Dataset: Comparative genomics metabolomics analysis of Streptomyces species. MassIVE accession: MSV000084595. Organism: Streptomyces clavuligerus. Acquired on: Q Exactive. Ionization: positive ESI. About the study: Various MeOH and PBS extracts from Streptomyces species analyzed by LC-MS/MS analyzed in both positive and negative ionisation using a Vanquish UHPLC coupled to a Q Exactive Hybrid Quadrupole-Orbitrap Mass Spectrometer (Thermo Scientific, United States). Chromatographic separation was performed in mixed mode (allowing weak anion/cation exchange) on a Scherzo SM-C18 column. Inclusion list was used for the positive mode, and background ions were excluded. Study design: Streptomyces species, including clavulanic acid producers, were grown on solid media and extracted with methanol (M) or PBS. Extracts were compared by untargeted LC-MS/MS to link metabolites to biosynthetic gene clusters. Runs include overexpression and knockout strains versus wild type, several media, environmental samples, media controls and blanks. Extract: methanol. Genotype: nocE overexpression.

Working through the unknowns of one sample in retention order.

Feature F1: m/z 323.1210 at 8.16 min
over 20%: 164.0681 [C7H11NNaO2+]; 182.0788 [C7H13NNaO3+]; 323.1212 [C13H20N2NaO6+ (precursor)]. 5 to 20%: 70.0658 [C4H8N+]; 226.0684 [C8H13NNaO5+]. up to 5%: 72.0815; 84.0450; 84.0813 [C5H10N+]; 86.0969; 92.0473; 110.0715; 116.0708; 120.0811; 134.0965; 138.0529; 164.0320.
ID: C13H20N2NaO6+; most likely C13H20N2O6 as [M+Na]+. No structure assigned. Another ion of the same compound would help confirm this. Estimated probability 0.75.

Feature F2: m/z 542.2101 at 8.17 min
over 20%: 70.0658 [C4H8N+]; 86.0969 [C5H12N+]; 229.1546 [C11H21N2O3+]; 327.1085 [C15H19O8+]. 5 to 20%: 72.0814 [C4H10N+]; 84.0813 [C5H10N+]; 91.0547 [C7H7+]; 102.0553 [C4H8NO2+]; 110.0715 [C5H8N3+]; 116.0708 [C5H10NO2+]; 136.0760 [C8H10NO+]; 173.0922 [C7H13N2O3+]; 183.1492 [C10H19N2O+]; 201.0869 [C8H13N2O4+]; 215.1387 [C10H19N2O3+]; 257.1394 [C13H21O5+]; 283.1185 [C14H19O6+]; 301.1293 [C14H21O7+]; 309.0974 [C15H17O7+]; 344.1352 [C15H22NO8+]; 370.1147 [C16H20NO9+]. up to 5%: 211.1439 [C11H19N2O2+].
ID: Tentative composition C25H33N3NaO9+. Another ion of the same compound would help confirm this. Estimated probability 0.72.

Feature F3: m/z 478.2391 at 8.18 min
over 20%: 72.0815 [C4H10N+]; 86.0970 [C5H12N+]; 120.0810 [C8H10N+]; 126.0551 [C6H8NO2+]; 138.0550 [C7H8NO2+]; 204.0866 [C8H14NO5+]. 5 to 20%: 70.0658 [C4H8N+]; 84.0450 [C4H6NO+]; 84.0814 [C5H10N+]; 96.0448 [C5H6NO+]; 98.0605 [C5H8NO+]; 116.0709 [C5H10NO2+]; 144.0656 [C6H10NO3+]; 166.0863 [C9H12NO2+]; 168.0655 [C8H10NO3+]; 169.0971 [C8H13N2O2+]; 186.0761 [C8H12NO4+]; 187.1077 [C8H15N2O3+]; 215.1027 [C9H15N2O4+]; 265.1547 [C14H21N2O3+]; 276.1078 [C11H18NO7+]; 314.1710 [C14H24N3O5+].
ID: C20H36N3O10+; most likely C20H35N3O10 as [M+H]+. No structure assigned. Estimated probability 0.81.
Candidates for C20H35N3O10 [M+H]+, with the chance of each: COC(=O)C(NC(=O)C(NC(C)=O)C(C)OC1OC(CO)C(O)C(O)C1NC(C)=O)C(C)C (in silico) (0.11); CCC(C)C(NC(=O)C(NC(C)=O)C(C)OC1OC(CO)C(O)C(O)C1NC(C)=O)C(=O)O (in silico) (0.05); none of these (0.84)

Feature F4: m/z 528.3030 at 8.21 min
over 20%: 70.0658 [C4H8N+]; 86.0970 [C5H12N+]; 120.0810 [C8H10N+]; 143.1180 [C7H15N2O+]; 229.1546 [C11H21N2O3+]. 5 to 20%: 71.0691; 72.0815 [C4H10N+]; 84.0451 [C4H6NO+]; 84.0814 [C5H10N+]; 102.0554 [C4H8NO2+]; 116.0709 [C5H10NO2+]; 127.0393 [C6H7O3+]; 144.1217; 159.0917 [C10H11N2+]; 171.1129 [C8H15N2O2+]; 177.0760 [C7H13O5+]; 183.1492 [C10H19N2O+]; 215.1394 [C10H19N2O3+]; 230.1577; 267.1342 [C13H19N2O4+]; 300.1552 [C13H22N3O5+]; 301.1584.
ID: Tentative composition C24H42N5O8+. This spectrum alone may not be enough to confirm it. Estimated probability 0.71.

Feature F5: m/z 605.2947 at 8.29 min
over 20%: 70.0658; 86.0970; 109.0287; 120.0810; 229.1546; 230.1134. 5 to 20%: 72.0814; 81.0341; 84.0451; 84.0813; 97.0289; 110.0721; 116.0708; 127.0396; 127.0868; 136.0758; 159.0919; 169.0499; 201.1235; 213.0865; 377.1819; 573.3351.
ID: Low-mass fragments fit 169.0499 C8H9O4+, 159.0919 C10H11N2+, 136.0758 C8H10NO+, 127.0868 C6H11N2O+, 127.0396 C6H7O3+, 120.0810 C8H10N+, 116.0708 C5H10NO2+, 109.0287 C6H5O2+, 97.0289 C5H5O2+, 86.0970 C5H12N+, 84.0813 C5H10N+, 84.0451 C4H6NO+, 81.0341 C5H5O+, 72.0814 C4H10N+, 70.0658 C4H8N+.

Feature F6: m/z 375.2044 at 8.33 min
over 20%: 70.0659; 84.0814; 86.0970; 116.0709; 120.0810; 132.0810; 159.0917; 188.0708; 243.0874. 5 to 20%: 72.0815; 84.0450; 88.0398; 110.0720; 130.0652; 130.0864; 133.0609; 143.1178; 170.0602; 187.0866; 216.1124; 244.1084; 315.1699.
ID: Low-mass fragments fit 159.0917 C10H11N2+, 143.1178 C7H15N2O+, 132.0810 C9H10N+, 130.0864 C6H12NO2+, 130.0652 C9H8N+, 120.0810 C8H10N+, 116.0709 C5H10NO2+, 110.0720 C5H8N3+, 88.0398 C3H6NO2+, 86.0970 C5H12N+, 84.0814 C5H10N+, 84.0450 C4H6NO+.

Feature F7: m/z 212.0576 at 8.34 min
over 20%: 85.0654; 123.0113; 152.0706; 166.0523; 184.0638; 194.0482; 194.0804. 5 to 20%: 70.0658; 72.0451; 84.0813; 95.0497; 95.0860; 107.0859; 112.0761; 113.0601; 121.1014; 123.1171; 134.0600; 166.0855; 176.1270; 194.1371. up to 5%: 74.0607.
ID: Losses from the precursor: H2O to 194.0482, CO to 184.0638, CH2O2 to 166.0523. Low-mass fragments fit 134.0600 C8H8NO+, 113.0601 C6H9O2+, 107.0859 C8H11+, 95.0860 C7H11+, 95.0497 C6H7O+, 85.0654 C5H9O+, 84.0813 C5H10N+, 72.0451 C3H6NO+, 70.0658 C4H8N+.

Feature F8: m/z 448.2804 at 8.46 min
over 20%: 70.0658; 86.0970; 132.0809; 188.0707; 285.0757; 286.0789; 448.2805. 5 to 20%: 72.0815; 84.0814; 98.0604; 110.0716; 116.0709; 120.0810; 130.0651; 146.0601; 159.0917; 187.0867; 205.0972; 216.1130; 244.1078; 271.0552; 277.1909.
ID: Low-mass fragments fit 159.0917 C10H11N2+, 132.0809 C9H10N+, 130.0651 C9H8N+, 120.0810 C8H10N+, 116.0709 C5H10NO2+, 110.0716 C5H8N3+, 98.0604 C5H8NO+, 86.0970 C5H12N+, 84.0814 C5H10N+, 72.0815 C4H10N+, 70.0658 C4H8N+.
